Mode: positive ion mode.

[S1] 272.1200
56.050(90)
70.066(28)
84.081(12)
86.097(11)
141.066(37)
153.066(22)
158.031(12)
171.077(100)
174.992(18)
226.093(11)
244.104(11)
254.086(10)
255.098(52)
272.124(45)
Fragments with one fitting formula: 70.066 C4H8N+, 56.050 C3H6N+. Possible markers: 70.066 (proline immonium). No formula scored well. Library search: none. RT = 0.4 min

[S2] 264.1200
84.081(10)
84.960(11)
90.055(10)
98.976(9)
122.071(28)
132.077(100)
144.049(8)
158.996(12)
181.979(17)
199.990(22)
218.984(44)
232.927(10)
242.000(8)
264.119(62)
Losses from the precursor: C5H8O4 to 132.077. Fragments with one fitting formula: 90.055 C3H8NO2+, 84.081 C5H10N+. No formula scored well. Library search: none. RT = 0.3 min

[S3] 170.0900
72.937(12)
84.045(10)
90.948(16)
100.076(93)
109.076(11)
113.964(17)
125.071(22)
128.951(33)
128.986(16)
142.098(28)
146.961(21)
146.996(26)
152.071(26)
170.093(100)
No formula scored well. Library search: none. RT = 0.4 min

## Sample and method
Species: Rattus norvegicus
Mass spectrometer: Q Exactive
Preparation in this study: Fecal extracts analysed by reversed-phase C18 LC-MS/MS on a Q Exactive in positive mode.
Sample metadata: treatment: control diet; setting: chronic disruption of rhythms; material: feces
Dataset: ONR Primary - Rat - fecal
Tags: ONR, Stool, metabolomics, sleep, GNPS
